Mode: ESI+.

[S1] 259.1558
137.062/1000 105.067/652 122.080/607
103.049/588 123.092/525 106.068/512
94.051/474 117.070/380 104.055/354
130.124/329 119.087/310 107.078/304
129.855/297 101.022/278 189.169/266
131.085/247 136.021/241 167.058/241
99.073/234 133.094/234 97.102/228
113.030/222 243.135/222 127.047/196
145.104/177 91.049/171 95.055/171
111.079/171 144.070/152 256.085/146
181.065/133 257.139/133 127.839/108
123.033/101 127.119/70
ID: Losses from the precursor: C6H10O5 to 97.102. Low-mass fragments fit 130.124 C7H16NO+, 123.092 C7H11N2+, 97.102 C7H13+. Retention time: 12.5 min.

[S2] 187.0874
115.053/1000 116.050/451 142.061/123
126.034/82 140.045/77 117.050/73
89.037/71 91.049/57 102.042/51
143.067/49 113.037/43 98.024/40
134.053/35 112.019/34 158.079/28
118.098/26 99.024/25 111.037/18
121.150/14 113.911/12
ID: Likely formula C11H10N2O ([M+H]+, ion C11H11N2O+). (p = 0.79). Retention time: 12.5 min.
Structure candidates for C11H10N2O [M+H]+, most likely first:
  35% 4-methylquinoline-2-carboxamide, Cc1cc(C(N)=O)nc2ccccc12
  65% not listed
Peaks:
  116.050 = C8H6N+ (C3H5NO lost)
  115.053 = C9H7+ (C2H4N2O lost)
  113.037 = C9H5+ (C2H6N2O lost)
  89.037 = C7H5+ (C4H6N2O lost)

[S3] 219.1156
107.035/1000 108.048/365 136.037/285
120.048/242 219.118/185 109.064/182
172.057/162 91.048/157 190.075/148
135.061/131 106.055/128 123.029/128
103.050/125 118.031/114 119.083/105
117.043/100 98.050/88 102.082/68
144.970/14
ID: Candidate ion formulas, none certain: C9H19N2O2S+ (68% of fragment height). Retention time: 12.7 min.

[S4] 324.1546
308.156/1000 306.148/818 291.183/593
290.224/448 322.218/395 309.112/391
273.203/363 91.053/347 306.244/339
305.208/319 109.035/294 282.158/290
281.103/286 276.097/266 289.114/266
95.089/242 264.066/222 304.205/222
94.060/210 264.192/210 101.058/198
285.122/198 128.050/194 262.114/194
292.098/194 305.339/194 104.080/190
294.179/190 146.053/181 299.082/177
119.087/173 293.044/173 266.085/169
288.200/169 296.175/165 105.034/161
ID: Losses from the precursor: H2O + NH3 to 289.114. Low-mass fragments fit 104.080 C3H10N3O+. Retention time: 12.8 min.

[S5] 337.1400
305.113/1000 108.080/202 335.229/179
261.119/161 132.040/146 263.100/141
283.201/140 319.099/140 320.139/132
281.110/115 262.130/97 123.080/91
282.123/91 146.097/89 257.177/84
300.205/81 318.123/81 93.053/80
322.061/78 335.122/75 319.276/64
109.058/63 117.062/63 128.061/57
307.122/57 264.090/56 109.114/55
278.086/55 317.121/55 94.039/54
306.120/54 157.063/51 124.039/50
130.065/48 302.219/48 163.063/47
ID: Losses from the precursor: CH4O to 305.113. Low-mass fragments fit 93.053 C3H9O3+. Candidate ion formulas, none certain: C16H21N2O6+ (68% of fragment height). Retention time: 12.5 min.

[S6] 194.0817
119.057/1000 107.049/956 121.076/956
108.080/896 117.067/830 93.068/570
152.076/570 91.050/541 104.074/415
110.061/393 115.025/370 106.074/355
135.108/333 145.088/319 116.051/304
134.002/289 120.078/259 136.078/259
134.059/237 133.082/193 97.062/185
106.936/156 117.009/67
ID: Likely formula C10H11NO3 ([M+H]+, ion C10H12NO3+). Retention time: 12.8 min.

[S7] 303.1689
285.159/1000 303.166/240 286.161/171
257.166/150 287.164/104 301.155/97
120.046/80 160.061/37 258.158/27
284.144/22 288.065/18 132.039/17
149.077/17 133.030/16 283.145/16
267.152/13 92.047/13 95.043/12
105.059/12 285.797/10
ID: Likely formula C17H22N2O3 ([M+H]+, ion C17H23N2O3+). (p = 0.83). Retention time: 12.7 min.
Peaks:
  303.166 = C17H23N2O3+ precursor
  285.159 = C17H21N2O2+ (H2O lost)
  257.166 = C16H21N2O+ (CH2O2 lost)

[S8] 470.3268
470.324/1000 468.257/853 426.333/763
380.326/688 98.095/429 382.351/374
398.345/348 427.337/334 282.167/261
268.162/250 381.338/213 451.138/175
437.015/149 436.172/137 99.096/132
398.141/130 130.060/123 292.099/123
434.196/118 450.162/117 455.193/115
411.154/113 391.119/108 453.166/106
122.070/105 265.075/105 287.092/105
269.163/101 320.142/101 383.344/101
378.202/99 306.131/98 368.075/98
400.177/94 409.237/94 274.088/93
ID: Losses from the precursor: CO2 to 426.333. Low-mass fragments fit 98.095 C6H12N+. Retention time: 12.8 min.

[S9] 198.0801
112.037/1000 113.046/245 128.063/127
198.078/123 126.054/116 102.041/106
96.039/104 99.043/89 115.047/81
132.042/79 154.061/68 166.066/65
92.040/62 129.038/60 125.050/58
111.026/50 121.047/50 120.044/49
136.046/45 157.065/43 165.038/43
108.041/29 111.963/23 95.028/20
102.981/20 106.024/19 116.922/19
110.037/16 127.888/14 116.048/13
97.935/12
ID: Candidate ion formulas, none certain: C6H16NO4S+ (46% of fragment height). Retention time: 12.8 min.

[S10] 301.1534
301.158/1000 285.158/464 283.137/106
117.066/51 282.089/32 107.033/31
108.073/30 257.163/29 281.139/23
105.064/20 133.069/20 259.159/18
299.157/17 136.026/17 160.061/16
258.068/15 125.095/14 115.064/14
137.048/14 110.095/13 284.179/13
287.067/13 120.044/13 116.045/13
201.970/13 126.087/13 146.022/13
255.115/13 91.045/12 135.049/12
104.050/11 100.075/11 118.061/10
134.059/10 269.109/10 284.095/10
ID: Candidate ion formulas, none certain: C17H21N2O3+ (51% of fragment height). Retention time: 12.8 min.

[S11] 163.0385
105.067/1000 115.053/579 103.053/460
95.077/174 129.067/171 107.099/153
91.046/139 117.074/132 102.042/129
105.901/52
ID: Best ion formula, uncertain: C9H7O3+. Some main peaks are unassigned, so the spectrum may be mixed. Retention time: 12.8 min.

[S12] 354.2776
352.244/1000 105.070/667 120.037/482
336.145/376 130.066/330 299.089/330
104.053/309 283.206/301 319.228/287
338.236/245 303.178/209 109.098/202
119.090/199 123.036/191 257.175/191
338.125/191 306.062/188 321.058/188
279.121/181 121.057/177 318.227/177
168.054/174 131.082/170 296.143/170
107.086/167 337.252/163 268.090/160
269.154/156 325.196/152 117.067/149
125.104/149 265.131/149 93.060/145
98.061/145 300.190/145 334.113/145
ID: Losses from the precursor: NH3 to 337.252. Low-mass fragments fit 107.086 C8H11+. Retention time: 12.6 min.

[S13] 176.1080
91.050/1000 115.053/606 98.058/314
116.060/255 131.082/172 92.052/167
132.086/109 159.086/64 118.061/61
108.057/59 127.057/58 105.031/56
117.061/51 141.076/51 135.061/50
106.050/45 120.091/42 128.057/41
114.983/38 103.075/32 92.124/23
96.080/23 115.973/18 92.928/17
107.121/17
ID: Best ion formula, uncertain: C11H14NO+. Some main peaks are unassigned, so the spectrum may be mixed. Retention time: 12.5 min.

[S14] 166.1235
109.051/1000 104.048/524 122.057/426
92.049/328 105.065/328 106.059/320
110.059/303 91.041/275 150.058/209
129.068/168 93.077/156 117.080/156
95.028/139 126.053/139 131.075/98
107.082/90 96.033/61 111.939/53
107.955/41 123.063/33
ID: Best ion formula, uncertain: C10H16NO+. (p = 0.81). Retention time: 12.5 min.
Peaks:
  110.059 = C6H8NO+ (C4H8 lost)
  104.048 = C7H6N+ (C3H10O lost)
  92.049 = C6H6N+ (C4H10O lost)

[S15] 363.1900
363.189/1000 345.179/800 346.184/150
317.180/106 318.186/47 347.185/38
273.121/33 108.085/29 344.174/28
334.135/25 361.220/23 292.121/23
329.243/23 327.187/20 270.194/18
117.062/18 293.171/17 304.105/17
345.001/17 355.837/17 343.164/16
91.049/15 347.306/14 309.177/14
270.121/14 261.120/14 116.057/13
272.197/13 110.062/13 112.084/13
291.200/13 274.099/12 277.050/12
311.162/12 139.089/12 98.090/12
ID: Losses from the precursor: H2O to 345.179, CH2O2 to 317.180. Candidate ion formulas, none certain: C19H27N2O5+ (58% of fragment height); C17H28N2NaO5+ (60% of fragment height). Retention time: 12.9 min.

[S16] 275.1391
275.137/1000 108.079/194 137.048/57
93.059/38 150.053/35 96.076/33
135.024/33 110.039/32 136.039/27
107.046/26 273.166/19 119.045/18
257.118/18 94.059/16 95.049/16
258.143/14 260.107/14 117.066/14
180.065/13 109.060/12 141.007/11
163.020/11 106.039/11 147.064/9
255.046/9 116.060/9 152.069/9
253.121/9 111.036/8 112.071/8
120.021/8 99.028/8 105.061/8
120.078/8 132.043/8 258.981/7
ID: Candidate ion formulas, none certain: C15H19N2O3+ (60% of fragment height). If right, neutral C15H18N2O3, [M+H]+. If C15H19N2O3+: peaks explained: 180.065 C9H10NO3+, 152.069 C8H10NO2+, 150.053 C8H8NO2+, 136.039 C7H6NO2+, 132.043 C8H6NO+, 119.045 C3H7N2O3+, 117.066 C4H9N2O2+, 109.060 C2H9N2O3+, 108.079 C7H10N+, 107.046 C2H7N2O3+, 95.049 C6H7O+. Retention time: 12.7 min.

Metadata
Organism: Bacteria (unidentified marine isolate)
MS platform: micrOTOF-Q II
Run details: material: bacterial culture extract; method: C18 reverse phase, ESI positive, micrOTOF-Q II; insecticidal activity class: C; medium: A1 liquid medium; extract: ethyl acetate
Dataset: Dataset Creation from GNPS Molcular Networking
